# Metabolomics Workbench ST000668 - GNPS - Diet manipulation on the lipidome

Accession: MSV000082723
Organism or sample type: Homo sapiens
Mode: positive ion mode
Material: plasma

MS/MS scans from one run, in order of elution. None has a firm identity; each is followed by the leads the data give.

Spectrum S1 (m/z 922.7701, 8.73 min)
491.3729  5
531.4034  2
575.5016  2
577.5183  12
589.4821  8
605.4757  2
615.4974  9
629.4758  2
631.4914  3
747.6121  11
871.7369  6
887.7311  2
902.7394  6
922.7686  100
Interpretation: Ion formula probably C55H104NO9+.
Fragment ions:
  922.7686 precursor
  887.7311 C55H99O8+ loss of H2O + NH3
  747.6121 C46H83O7+
  605.4757 C37H65O6+
  589.4821 C37H65O5+
  577.5183 C37H69O4+
  575.5016 C37H67O4+
  491.3729 C30H51O5+

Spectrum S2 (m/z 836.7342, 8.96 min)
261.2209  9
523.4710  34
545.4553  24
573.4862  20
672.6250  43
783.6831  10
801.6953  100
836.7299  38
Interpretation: Ion formula probably C51H98NO7+. This spectrum alone may not be enough to confirm it.
Fragment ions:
  836.7299 precursor
  801.6953 C51H93O6+ loss of H2O + NH3
  783.6831 C51H91O5+ loss of 2 H2O + NH3
  523.4710 C33H63O4+
  261.2209 C18H29O+

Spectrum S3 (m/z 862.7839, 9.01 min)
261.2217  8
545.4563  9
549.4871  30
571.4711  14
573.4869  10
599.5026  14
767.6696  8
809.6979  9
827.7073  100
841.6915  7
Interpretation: The ion is C54H104NO6+. Some main peaks are unassigned, so the spectrum may be mixed.

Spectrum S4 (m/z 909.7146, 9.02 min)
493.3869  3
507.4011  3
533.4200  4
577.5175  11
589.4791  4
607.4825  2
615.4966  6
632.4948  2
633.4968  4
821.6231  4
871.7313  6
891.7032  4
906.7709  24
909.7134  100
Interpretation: The ion is C55H98NaO8+. Likely class: Glycerolipids. This ion alone may not settle the call.
Fragment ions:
  909.7134 precursor
  891.7032 C55H96NaO7+ loss of H2O
  821.6231 C50H86NaO7+ loss of C5H12O

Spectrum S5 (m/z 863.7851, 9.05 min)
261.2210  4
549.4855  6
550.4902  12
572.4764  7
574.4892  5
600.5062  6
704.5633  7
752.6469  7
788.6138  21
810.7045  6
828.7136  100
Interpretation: The ion is C54H104NO6+. The selected precursor is its M+1 isotope peak.

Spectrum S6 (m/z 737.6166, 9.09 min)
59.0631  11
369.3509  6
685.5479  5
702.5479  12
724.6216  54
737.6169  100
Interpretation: The ion is C47H81N2O4+. This ion alone may not settle the call.

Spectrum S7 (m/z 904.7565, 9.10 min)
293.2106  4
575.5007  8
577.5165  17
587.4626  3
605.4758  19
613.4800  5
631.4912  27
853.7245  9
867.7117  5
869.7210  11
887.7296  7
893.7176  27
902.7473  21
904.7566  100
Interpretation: The ion is C55H102NO8+. Likely class: Glycerolipids.
Fragment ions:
  904.7566 precursor
  887.7296 C55H99O8+ loss of NH3
  869.7210 C55H97O7+ loss of H2O + NH3
  631.4912 C39H67O6+
  605.4758 C37H65O6+
  577.5165 C37H69O4+
  575.5007 C37H67O4+
  293.2106 C18H29O3+

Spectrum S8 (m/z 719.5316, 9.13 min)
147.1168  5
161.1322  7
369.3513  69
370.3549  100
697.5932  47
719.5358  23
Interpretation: Fragments with one fitting formula: 161.1322 C12H17+, 147.1168 C11H15+. Formula: undetermined. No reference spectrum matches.

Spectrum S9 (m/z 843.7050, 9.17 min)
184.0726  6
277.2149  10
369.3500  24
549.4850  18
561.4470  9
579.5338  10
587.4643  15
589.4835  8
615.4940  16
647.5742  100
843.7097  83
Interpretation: The ion is C53H95O7+. This ion alone may not settle the call.

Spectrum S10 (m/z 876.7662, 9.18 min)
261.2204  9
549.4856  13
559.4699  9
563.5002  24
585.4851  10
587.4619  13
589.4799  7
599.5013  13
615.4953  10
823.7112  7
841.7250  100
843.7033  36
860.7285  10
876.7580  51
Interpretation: Ion formula probably C54H102NO7+.
Fragment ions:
  876.7580 precursor
  860.7285 C53H98NO7+ loss of CH4
  841.7250 C54H97O6+ loss of H2O + NH3
  589.4799 C37H65O5+
  563.5002 C36H67O4+
  559.4699 C36H63O4+
  549.4856 C35H65O4+
  261.2204 C18H29O+

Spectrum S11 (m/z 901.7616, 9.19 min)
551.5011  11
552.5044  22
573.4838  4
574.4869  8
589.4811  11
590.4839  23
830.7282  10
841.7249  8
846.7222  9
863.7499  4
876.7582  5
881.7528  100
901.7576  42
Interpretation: Ion formula probably C55H101N2O7+. This ion alone may not settle the call.

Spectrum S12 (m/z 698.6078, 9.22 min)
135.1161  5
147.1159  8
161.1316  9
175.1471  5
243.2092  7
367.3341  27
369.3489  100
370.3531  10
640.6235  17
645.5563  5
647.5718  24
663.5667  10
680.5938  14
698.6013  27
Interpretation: Likely formula C45H76O4 ([M+NH4]+, ion C45H80NO4+). Likely class: Steroids and steroid derivatives.
Fragment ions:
  698.6013 precursor
  680.5938 C45H78NO3+ loss of H2O
  663.5667 C45H75O3+ loss of H2O + NH3
  645.5563 C45H73O2+ loss of 2 H2O + NH3
  369.3489 C27H45+
  367.3341 C27H43+
  243.2092 C18H27+
  175.1471 C13H19+
  161.1316 C12H17+
  147.1159 C11H15+
  135.1161 C10H15+

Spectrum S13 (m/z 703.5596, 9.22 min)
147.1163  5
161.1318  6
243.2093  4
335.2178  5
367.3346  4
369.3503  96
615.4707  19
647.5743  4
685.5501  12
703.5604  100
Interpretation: Probably CE 18:2;O2, C45H76O4, as [M+Na]+. This ion alone may not settle the call.
Fragment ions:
  703.5604 precursor
  685.5501 C45H74NaO3+ loss of H2O
  615.4707 C40H64NaO3+ loss of C5H12O
  335.2178 C18H32NaO4+
  161.1318 C12H17+
  147.1163 C11H15+

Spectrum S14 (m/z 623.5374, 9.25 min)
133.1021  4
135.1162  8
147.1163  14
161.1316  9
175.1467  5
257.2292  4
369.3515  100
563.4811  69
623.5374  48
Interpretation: Ion formula probably C42H71O3+.
Fragment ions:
  623.5374 precursor
  563.4811 C39H63O2+ loss of C3H8O
  369.3515 C27H45+
  161.1316 C12H17+
  147.1163 C11H15+
  135.1162 C10H15+

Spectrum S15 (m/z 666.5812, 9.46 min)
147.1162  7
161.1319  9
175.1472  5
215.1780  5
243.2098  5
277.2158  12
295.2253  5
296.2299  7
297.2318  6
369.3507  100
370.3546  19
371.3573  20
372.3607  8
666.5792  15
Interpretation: Likely formula C44H72O3 ([M+NH4]+, ion C44H76NO3+). Likely class: Steroids and steroid derivatives.
Fragment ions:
  666.5792 precursor
  369.3507 C27H45+
  295.2253 C18H31O3+
  277.2158 C18H29O2+
  243.2098 C18H27+
  215.1780 C16H23+
  175.1472 C13H19+
  161.1319 C12H17+
  147.1162 C11H15+
Chance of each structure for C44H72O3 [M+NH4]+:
  CCCCCc1ccc(CCCCCCCC(=O)OC2CCC3(C)C(=CCC4C3CCC3(C)C(C(C)CCCC(C)C)CCC43)C2)o1 (0.07)
  CCCCCCCc1cc(C)c(CCCCC(=O)OC2CCC3(C)C(=CCC4C3CCC3(C)C(C(C)CCCC(C)C)CCC43)C2)o1 (0.07)
  CCCc1cc(C)c(CCCCCCCCC(=O)OC2CCC3(C)C(=CCC4C3CCC3(C)C(C(C)CCCC(C)C)CCC43)C2)o1 (0.05)
  not listed (0.81)
